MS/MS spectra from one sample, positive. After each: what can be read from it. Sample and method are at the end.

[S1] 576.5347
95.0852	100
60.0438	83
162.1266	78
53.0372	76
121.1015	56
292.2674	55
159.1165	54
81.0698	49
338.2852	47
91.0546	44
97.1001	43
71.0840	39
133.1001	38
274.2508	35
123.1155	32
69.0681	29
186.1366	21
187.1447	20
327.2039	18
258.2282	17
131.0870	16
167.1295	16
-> Best ion formula, uncertain: C37H70NO3+. A better scan would help confirm this. Eluted at 703 s.
Assigned peaks: 60.0438 C2H6NO+ | 81.0698 C6H9+ | 91.0546 C7H7+ | 95.0852 C7H11+ | 97.1001 C7H13+ | 121.1015 C9H13+ | 133.1001 C10H13+ | 159.1165 C12H15+ | 162.1266 C11H16N+ | 274.2508 C19H32N+

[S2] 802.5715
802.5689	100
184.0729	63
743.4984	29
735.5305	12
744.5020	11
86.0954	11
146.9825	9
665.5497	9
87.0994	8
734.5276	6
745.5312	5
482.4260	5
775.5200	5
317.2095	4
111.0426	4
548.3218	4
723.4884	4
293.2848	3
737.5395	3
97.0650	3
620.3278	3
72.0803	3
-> Best ion formula, uncertain: C45H82NNaO7P+. A better scan would help confirm this. Eluted at 870 s.
Assigned peaks: 72.0803 C4H10N+ | 86.0954 C5H12N+ | 97.0650 C6H9O+ | 737.5395 C41H79NaO7P+ | 743.4984 C42H73NaO7P+ | 802.5689 C45H82NNaO7P+ (precursor)

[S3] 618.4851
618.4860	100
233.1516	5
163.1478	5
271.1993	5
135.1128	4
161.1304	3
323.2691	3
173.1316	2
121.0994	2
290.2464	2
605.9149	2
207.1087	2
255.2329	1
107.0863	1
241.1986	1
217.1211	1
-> Small ions: 173.1316 C13H17+, 163.1478 C12H19+. No confident formula. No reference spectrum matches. Eluted at 603 s.

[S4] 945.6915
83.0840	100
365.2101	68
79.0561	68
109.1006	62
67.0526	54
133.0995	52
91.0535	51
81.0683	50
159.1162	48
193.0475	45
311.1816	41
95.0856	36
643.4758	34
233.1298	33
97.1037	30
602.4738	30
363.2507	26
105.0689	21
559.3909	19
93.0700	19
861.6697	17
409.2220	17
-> Best ion formula, uncertain: C61H94NaO6+. This ion alone may not settle the call. Eluted at 820 s.
Assigned peaks: 91.0535 C7H7+ | 93.0700 C7H9+ | 95.0856 C7H11+ | 105.0689 C8H9+ | 109.1006 C8H13+ | 159.1162 C12H15+ | 193.0475 C8H10NaO4+ | 311.1816 C15H28NaO5+ | 365.2101 C24H29O3+

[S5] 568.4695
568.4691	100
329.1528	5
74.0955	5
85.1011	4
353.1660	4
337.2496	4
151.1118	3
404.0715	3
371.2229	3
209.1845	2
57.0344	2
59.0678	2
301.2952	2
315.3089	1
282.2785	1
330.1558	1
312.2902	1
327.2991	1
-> Small ions: 151.1118 C10H15O+, 85.1011 C6H13+, 74.0955 C4H12N+. No confident formula. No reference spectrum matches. Eluted at 615 s.

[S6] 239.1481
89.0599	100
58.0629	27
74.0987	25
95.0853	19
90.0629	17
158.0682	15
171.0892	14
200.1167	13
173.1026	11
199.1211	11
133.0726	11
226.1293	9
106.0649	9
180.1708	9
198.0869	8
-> Tentatively pentaethylene glycol, OCCOCCOCCOCCOCCO (C10H22O6, [M+H]+). Eluted at 842 s.

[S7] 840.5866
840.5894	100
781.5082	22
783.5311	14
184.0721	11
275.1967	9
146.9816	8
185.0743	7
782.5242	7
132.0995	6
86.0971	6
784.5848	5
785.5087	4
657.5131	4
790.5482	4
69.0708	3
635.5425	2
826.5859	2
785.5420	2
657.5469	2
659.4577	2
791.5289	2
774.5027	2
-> Likely the lipid PC O-40:7 (C48H84NO7P, [M+Na]+). Eluted at 544 s.
Assigned peaks: 86.0971 C5H12N+ | 146.9816 C2H5NaO4P+ | 275.1967 C16H28NaO2+ | 781.5082 C45H75NaO7P+ | 782.5242 C45H76NaO7P+• | 840.5894 C48H84NNaO7P+ (precursor)

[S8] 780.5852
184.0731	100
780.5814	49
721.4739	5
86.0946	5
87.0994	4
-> Best ion formula, uncertain: C45H83NO7P+. Eluted at 865 s.
Assigned peaks: 184.0731 C5H15NO4P+ | 780.5814 C45H83NO7P+ (precursor)

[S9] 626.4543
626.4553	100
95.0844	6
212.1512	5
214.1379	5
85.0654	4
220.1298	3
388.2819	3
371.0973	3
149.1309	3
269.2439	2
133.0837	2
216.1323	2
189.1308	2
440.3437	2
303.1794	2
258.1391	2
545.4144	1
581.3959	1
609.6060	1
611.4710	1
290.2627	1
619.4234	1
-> Neutral losses: C2H7N to 581.3959. Small ions: 95.0844 C7H11+, 85.0654 C5H9O+. No confident formula. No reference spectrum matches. Eluted at 554 s.

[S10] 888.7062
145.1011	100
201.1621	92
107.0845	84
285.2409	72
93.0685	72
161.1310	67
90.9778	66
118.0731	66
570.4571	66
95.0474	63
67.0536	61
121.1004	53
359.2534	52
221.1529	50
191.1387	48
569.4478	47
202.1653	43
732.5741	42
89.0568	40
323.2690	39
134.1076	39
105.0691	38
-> The ion is C57H94NO6+. Eluted at 792 s.

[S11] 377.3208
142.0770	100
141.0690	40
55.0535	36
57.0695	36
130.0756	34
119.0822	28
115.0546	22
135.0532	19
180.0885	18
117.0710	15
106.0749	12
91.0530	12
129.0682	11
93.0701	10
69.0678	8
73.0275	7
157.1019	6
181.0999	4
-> Best ion formula, uncertain: C28H41+. A better scan would help confirm this. Eluted at 612 s.
Assigned peaks: 55.0535 C4H7+ | 57.0695 C4H9+ | 91.0530 C7H7+ | 93.0701 C7H9+ | 115.0546 C9H7+ | 141.0690 C11H9+ | 142.0770 C11H10+• | 181.0999 C14H13+

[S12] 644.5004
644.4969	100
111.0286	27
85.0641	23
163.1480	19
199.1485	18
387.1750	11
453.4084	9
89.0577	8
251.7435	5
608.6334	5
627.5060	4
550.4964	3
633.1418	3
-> Tentative formulas, best first: C36H71NO6P+, score 0.54. Top candidate: [M+H]+ of C36H70NO6P. Assuming C36H71NO6P+: assigned ions: 199.1485 C15H19+, 163.1480 C12H19+, 85.0641 C5H9O+. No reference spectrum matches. Eluted at 603 s.

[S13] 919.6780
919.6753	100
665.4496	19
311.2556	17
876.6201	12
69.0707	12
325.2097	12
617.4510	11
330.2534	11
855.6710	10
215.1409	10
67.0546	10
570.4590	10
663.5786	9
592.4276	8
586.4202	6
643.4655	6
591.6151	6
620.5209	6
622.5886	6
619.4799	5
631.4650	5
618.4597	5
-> Best ion formula, uncertain: C59H92NaO6+. Eluted at 806 s.
Assigned peaks: 67.0546 C5H7+ | 215.1409 C13H20NaO+ | 570.4590 C35H63NaO4+• | 592.4276 C42H56O2+• | 619.4799 C43H64NaO+ | 631.4650 C40H64NaO4+ | 643.4655 C41H64NaO4+ | 665.4496 C43H62NaO4+ | 876.6201 C56H85NaO6+• | 919.6753 C59H92NaO6+ (precursor)

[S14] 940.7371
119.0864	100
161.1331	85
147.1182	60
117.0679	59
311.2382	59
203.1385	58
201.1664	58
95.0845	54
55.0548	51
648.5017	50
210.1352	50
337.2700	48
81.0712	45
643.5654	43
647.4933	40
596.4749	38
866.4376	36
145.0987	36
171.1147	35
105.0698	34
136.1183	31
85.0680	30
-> The ion is C61H98NO6+. Eluted at 821 s.

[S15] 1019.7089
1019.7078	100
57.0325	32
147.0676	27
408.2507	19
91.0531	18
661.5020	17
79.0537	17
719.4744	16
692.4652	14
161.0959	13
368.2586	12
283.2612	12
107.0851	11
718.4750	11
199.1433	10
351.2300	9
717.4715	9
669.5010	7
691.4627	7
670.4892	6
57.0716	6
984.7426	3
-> Small ions: 107.0851 C8H11+, 91.0531 C7H7+, 79.0537 C6H7+, 57.0325 C3H5O+. Commonly read as 91.0531 (benzyl or tropylium), though other structures fit. No confident formula. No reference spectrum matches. Eluted at 640 s.

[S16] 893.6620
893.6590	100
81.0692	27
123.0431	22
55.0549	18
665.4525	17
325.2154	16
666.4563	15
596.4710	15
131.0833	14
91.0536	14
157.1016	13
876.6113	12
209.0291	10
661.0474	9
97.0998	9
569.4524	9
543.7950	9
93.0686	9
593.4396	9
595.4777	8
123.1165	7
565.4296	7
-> Best ion formula, uncertain: C57H90NaO6+. Eluted at 785 s.
Assigned peaks: 55.0549 C4H7+ | 81.0692 C6H9+ | 91.0536 C7H7+ | 123.0431 C7H7O2+ | 123.1165 C9H15+ | 157.1016 C12H13+ | 325.2154 C22H29O2+ | 665.4525 C43H62NaO4+ | 666.4563 C43H63NaO4+• | 893.6590 C57H90NaO6+ (precursor)

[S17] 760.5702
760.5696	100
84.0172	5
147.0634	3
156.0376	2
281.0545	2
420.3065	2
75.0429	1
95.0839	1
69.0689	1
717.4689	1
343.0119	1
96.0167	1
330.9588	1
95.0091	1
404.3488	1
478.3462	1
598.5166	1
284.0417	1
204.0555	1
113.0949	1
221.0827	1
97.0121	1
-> Neutral losses: C6H10O5 to 598.5166. Small ions: 69.0689 C5H9+. No confident formula. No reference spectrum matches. Eluted at 621 s.

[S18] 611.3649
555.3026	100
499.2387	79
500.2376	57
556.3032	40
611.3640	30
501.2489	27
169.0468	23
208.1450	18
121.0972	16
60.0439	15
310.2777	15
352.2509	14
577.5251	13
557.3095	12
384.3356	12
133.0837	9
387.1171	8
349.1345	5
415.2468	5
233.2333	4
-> The ion is C40H52O3P+. A better scan would help confirm this. Eluted at 608 s.

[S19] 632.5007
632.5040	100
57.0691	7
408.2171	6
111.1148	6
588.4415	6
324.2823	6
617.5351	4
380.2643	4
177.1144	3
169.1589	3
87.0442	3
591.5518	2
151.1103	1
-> Small ions: 169.1589 C11H21O+, 87.0442 C4H7O2+, 57.0691 C4H9+. No confident formula. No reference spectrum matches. Eluted at 619 s.

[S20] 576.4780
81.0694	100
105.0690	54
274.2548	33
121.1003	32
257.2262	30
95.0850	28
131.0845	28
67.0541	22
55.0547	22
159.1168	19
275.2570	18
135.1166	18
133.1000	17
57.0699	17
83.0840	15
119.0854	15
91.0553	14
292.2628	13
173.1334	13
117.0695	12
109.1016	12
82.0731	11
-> Small ions: 159.1168 C12H15+, 135.1166 C10H15+, 133.1000 C10H13+, 131.0845 C10H11+, 121.1003 C9H13+, 119.0854 C9H11+, 117.0695 C9H9+, 109.1016 C8H13+, 105.0690 C8H9+, 95.0850 C7H11+, 81.0694 C6H9+, 67.0541 C5H7+, 57.0699 C4H9+, 55.0547 C4H7+. No confident formula. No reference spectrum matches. Eluted at 575 s.

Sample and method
Species: Tunicata
MS platform: 6545 Q-TOF LC/MS
Preparation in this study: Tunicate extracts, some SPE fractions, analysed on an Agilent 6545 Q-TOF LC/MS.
Material: tunicate
Method: Agilent 6545 Q-TOF LC/MS
Data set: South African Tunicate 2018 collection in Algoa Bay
